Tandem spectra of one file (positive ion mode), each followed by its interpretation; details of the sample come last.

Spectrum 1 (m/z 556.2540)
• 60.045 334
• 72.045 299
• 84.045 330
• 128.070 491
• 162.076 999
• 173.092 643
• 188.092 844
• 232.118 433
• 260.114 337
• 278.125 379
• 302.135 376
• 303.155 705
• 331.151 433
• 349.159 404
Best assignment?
Fragments with one fitting formula: 173.092 C7H13N2O3+, 84.045 C4H6NO+, 72.045 C3H6NO+, 60.045 C2H6NO+. Often a marker: 84.045 (glutamate or glutamine fragment); isomers are possible. Candidate ion formulas, none certain: C25H38N3O11+ (95% of fragment height). RT = 700 s

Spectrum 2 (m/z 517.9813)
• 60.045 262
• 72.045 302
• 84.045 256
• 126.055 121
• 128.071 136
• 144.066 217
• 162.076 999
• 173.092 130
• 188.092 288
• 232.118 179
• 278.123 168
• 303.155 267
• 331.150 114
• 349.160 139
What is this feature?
Fragments with one fitting formula: 173.092 C7H13N2O3+, 144.066 C6H10NO3+, 128.071 C6H10NO2+, 126.055 C6H8NO2+, 84.045 C4H6NO+, 72.045 C3H6NO+, 60.045 C2H6NO+. Often a marker: 84.045 (glutamate or glutamine fragment); isomers are possible. RT = 736 s

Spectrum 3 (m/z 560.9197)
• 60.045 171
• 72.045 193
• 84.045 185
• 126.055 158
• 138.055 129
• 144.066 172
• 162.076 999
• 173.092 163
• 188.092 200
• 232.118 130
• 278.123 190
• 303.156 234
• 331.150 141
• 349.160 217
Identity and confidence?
Fragments with one fitting formula: 173.092 C7H13N2O3+, 144.066 C6H10NO3+, 126.055 C6H8NO2+, 84.045 C4H6NO+, 72.045 C3H6NO+, 60.045 C2H6NO+. Often a marker: 84.045 (glutamate or glutamine fragment); isomers are possible. RT = 733 s

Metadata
Organism or sample type: Clostridium difficile
Instrument: UHPLC dionex 3000- qExactive Focus
Study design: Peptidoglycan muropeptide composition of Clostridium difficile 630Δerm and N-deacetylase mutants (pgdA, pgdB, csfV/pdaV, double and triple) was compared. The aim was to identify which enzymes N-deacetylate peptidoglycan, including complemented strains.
Medium: sporulation medium
Time: 6 h exponential growth
Strain: 630Δerm
Material: peptidoglycan muropeptides from vegetative cells
Title: 2020 LCMS CdifficilePGs deacetylation
Tags: N-deacetylase, Lysozyme, peptidoglycan
